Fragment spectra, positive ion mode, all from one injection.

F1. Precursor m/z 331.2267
143.086	23	C11H11+ (C10H20O3 lost)
145.102	20	C11H13+ (C10H18O3 lost)
159.081	32	C11H11O+ (C10H20O2 lost)
171.081	27	C12H11O+ (C9H20O2 lost)
187.112	20	C13H15O+ (C8H16O2 lost)
229.121	20
237.126	28
295.170	37
299.201	68	C20H27O2+ (CH4O lost)
313.179	100
Interpretation: The ion is C21H31O3+. A better scan would help confirm this. The spectrum may be mixed. It comes off at 660 s. Energy setting: 32.

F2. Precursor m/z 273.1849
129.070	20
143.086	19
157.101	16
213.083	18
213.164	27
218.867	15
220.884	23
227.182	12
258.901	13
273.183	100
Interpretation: Losses from the precursor: C2H4O2 to 213.164. Small ions: 157.101 C12H13+, 143.086 C11H11+, 129.070 C10H9+. The spectrum may be mixed. It comes off at 663 s. Energy setting: 32.

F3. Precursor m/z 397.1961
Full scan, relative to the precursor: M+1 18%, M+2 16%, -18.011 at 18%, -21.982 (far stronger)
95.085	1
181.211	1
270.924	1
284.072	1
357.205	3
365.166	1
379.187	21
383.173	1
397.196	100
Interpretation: Losses from the precursor: H2O to 379.187. It comes off at 660 s. Energy setting: 32.

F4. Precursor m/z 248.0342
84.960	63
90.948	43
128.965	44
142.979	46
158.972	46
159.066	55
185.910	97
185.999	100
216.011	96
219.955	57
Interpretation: Likely inorganic or metal-containing ion. It comes off at 662 s. Energy setting: 32.

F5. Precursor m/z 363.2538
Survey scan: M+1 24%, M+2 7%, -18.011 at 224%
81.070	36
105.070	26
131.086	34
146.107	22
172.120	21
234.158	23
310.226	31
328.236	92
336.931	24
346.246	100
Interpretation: The ion is C22H35O4+. A better scan would help confirm this. Some main peaks are unassigned, so the spectrum may be mixed. It comes off at 663 s. Energy setting: 32.

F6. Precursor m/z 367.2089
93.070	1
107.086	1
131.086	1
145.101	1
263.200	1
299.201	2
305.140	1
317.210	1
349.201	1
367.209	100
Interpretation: Ion formula probably C18H32NaO6+. A better scan would help confirm this. The spectrum may be mixed. It comes off at 658 s. Energy setting: 32.

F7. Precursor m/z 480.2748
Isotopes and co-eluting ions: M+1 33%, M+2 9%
120.079	5
204.138	4	C13H18NO+
216.139	7	C14H18NO+
262.144	5	C15H20NO3+
268.131	8	C14H20O5+•
308.203	3
353.201	5
434.266	4
448.308	5
480.275	100	C29H38NO5+ precursor
Interpretation: Likely formula C29H37NO5 ([M+H]+, ion C29H38NO5+). It comes off at 665 s. Energy setting: 32.

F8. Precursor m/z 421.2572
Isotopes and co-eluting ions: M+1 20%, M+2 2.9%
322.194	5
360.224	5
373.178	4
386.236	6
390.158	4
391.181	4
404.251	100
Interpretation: Ion formula probably C22H38NaO6+. A better scan would help confirm this. It comes off at 663 s. Energy setting: 32.

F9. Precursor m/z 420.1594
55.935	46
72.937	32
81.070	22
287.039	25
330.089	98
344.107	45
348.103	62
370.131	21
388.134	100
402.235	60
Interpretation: Reads as iron adduct ion (FeC18H35NO4Cl+). A better scan would help confirm this. The spectrum may be mixed. It comes off at 660 s. Energy setting: 32.

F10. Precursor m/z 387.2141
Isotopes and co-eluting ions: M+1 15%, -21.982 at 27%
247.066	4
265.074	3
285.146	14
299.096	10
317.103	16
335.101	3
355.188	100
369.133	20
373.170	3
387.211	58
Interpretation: Ranked ion formulas (unconfirmed): C16H36O8P+, score 0.55. Top candidate: [M+H]+ of C16H35O8P. If C16H36O8P+: peaks explained: 355.188 C15H32O7P+, 285.146 C11H26O6P+. Losses from the precursor: CH4O to 355.188. It comes off at 660 s. Energy setting: 32.

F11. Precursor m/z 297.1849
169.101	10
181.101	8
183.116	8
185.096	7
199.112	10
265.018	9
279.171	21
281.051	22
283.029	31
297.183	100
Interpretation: Unknown. The spectrum may be mixed. It comes off at 660 s. Energy setting: 32.

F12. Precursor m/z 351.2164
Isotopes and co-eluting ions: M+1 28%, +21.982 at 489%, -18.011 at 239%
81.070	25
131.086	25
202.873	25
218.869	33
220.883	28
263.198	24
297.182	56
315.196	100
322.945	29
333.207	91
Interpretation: Losses from the precursor: H2O to 333.207, 2 H2O to 315.196. Small ions: 131.086 C10H11+, 81.070 C6H9+. It comes off at 660 s. Energy setting: 32.

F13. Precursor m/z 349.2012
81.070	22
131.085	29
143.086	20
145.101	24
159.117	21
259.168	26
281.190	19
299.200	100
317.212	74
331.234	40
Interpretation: Small ions: 159.117 C12H15+, 145.101 C11H13+, 143.086 C11H11+, 131.085 C10H11+, 81.070 C6H9+. The spectrum may be mixed. It comes off at 662 s. Energy setting: 32.

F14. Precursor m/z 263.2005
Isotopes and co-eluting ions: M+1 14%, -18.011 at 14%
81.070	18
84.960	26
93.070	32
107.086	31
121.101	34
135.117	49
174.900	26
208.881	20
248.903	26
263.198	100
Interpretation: Small ions: 135.117 C10H15+, 121.101 C9H13+, 107.086 C8H11+, 93.070 C7H9+, 81.070 C6H9+. It comes off at 661 s. Energy setting: 32.

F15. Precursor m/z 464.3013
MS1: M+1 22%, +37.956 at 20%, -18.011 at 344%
67.054	2	C5H7+
81.070	3	C6H9+
99.080	3	C6H11O+
127.076	8	C7H11O2+
222.150	2	C13H20NO2+
338.235	5
418.293	3
432.271	2
446.290	2	C26H40NO5+ (H2O lost)
464.302	100	C26H42NO6+ precursor
Interpretation: Ion formula probably C26H42NO6+. It comes off at 663 s. Energy setting: 32.

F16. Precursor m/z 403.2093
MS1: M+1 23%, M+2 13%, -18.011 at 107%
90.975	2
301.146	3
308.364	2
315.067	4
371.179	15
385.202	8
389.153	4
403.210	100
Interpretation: Ion formula probably C21H32NaO6+. A better scan would help confirm this. It comes off at 661 s. Energy setting: 32.

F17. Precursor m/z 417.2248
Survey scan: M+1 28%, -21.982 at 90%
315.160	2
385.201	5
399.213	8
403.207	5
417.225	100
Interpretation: Likely formula C22H34O6 ([M+Na]+, ion C22H34NaO6+). It comes off at 661 s. Energy setting: 32.

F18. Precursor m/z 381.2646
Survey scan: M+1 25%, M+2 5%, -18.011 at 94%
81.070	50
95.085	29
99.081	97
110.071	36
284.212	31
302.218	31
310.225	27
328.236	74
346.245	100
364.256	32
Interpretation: The ion is C22H37O5+. A better scan would help confirm this. Some main peaks are unassigned, so the spectrum may be mixed. It comes off at 663 s. Energy setting: 32.

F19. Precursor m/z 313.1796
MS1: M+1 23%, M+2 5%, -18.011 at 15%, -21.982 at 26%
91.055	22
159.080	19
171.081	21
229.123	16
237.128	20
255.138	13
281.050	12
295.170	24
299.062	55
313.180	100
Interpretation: Losses from the precursor: H2O to 295.170. Small ions: 91.055 C7H7+. It comes off at 661 s. Energy setting: 32.

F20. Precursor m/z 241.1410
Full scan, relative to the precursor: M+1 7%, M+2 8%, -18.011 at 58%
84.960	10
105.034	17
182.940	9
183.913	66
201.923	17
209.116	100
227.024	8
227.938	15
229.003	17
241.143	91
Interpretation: Losses from the precursor: CH4O to 209.116. It comes off at 665 s. Energy setting: 32.

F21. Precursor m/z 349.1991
81.070	1	C6H9+
85.064	1	C5H9O+
159.118	1	C12H15+ (C6H15NaO5 lost)
287.198	1	C17H28NaO2+ (CH2O3 lost)
299.201	2
313.177	3
317.212	2
331.188	10	C18H28NaO4+ (H2O lost)
335.095	1
349.197	100	C18H30NaO5+ precursor
Interpretation: Likely formula C18H30O5 ([M+Na]+, ion C18H30NaO5+). The spectrum may be mixed. It comes off at 663 s. Energy setting: 32.
Candidates for C18H30O5 [M+Na]+, with the chance of each: 2,3-Dinor-PGE1, CCCCCC(O)C=CC1C(O)CC(=O)C1CCCCC(=O)O (0.07) | 16-E1c-PhytoP, CCC(O)C=CC1C(O)CC(=O)C1CCCCCCCC(=O)O (0.05) | none of these (0.88)

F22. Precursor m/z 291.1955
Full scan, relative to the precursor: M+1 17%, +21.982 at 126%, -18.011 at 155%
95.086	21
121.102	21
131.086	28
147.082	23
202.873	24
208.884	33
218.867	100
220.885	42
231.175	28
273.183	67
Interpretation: The ion is C18H27O3+. It comes off at 665 s. Energy setting: 32.

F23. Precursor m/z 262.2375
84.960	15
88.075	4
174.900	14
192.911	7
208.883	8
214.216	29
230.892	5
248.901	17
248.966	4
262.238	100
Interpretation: Ion formula probably C14H32NO3+. The spectrum may be mixed. It comes off at 659 s. Energy setting: 32.

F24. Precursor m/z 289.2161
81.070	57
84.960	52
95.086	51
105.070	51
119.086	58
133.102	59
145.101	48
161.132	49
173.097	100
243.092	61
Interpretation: Small ions: 161.132 C12H17+, 145.101 C11H13+, 119.086 C9H11+, 105.070 C8H9+, 95.086 C7H11+, 81.070 C6H9+. The spectrum may be mixed. It comes off at 663 s. Energy setting: 32.

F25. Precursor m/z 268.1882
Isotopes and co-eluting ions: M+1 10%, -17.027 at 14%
236.162	100	C12H23NNaO2+ (CH4O lost)
236.217	3
268.188	49	C13H27NNaO3+ precursor
Interpretation: Ion formula probably C13H27NNaO3+. A better scan would help confirm this. It comes off at 662 s. Energy setting: 32.

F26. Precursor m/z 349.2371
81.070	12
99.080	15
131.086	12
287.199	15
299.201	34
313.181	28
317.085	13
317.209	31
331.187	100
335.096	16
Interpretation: The ion is C21H33O4+. A better scan would help confirm this. The spectrum may be mixed. It comes off at 663 s. Energy setting: 32.

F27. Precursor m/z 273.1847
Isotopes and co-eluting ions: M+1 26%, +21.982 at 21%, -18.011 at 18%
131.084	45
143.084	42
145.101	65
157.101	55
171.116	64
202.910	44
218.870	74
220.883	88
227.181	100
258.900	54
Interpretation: Small ions: 171.116 C13H15+, 157.101 C12H13+, 145.101 C11H13+. It comes off at 658 s. Energy setting: 32.

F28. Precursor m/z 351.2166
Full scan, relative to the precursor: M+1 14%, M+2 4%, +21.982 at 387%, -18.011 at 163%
202.874	23
217.123	27	C14H17O2+ (C6H14O3 lost)
218.868	31
220.885	23
287.201	21	C19H27O2+ (CH2O2 + H2O lost)
297.185	66	C20H25O2+ (3 H2O lost)
315.197	100
322.950	27
333.207	92	C20H29O4+ (H2O lost)
351.215	91	C20H31O5+ precursor
Interpretation: Likely formula C20H30O5 ([M+H]+, ion C20H31O5+). It comes off at 664 s. Energy setting: 32.
Candidates for C20H30O5 [M+H]+, with the chance of each: 19-hydroxy-PGB2, CC(O)CCCC(O)C=CC1=C(CC=CCCCC(=O)O)C(=O)CC1 (0.12) | none of these (0.88)

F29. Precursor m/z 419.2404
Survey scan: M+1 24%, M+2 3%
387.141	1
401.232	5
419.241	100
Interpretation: Ion formula probably C22H36NaO6+. It comes off at 661 s. Energy setting: 32.

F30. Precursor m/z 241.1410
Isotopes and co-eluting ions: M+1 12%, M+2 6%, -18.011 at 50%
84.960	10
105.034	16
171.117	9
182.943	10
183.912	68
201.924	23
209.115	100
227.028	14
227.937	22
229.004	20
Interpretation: Losses from the precursor: CH4O to 209.115. It comes off at 661 s. Energy setting: 32.

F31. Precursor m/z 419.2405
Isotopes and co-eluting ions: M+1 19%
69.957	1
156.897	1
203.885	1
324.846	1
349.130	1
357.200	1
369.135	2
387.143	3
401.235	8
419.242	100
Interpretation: The ion is C22H36NaO6+. A better scan would help confirm this. It comes off at 665 s. Energy setting: 32.

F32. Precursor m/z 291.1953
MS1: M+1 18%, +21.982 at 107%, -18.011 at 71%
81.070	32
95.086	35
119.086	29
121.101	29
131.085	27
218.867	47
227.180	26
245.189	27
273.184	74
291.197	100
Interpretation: Losses from the precursor: H2O to 273.184, CH2O2 to 245.189, CH2O2 + H2O to 227.180. Small ions: 131.085 C10H11+, 121.101 C9H13+, 95.086 C7H11+, 81.070 C6H9+. It comes off at 658 s. Energy setting: 32.

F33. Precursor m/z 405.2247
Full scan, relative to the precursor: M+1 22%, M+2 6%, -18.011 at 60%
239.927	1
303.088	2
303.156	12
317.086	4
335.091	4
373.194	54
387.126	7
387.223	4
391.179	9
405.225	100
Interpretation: Ion formula probably C21H34NaO6+. A better scan would help confirm this. It comes off at 665 s. Energy setting: 32.

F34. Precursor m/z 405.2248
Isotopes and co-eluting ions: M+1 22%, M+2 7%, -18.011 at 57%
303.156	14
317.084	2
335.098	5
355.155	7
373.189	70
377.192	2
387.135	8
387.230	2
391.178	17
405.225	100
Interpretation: Ion formula probably C21H34NaO6+. A better scan would help confirm this. It comes off at 660 s. Energy setting: 32.

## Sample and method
Sample origin: Homo sapiens
MS platform: Thermo Q Exactive HF-X Orbitrap
Material: seminal plasma
Clinical group: normal semen quality
Birth outcome: Not-live birth
Sample: chromatography: Reversed phase; Acquity UPLC HSS T3 C18 (100 x 2.1mm, 1.8um); seminal quality: NSQ
Study: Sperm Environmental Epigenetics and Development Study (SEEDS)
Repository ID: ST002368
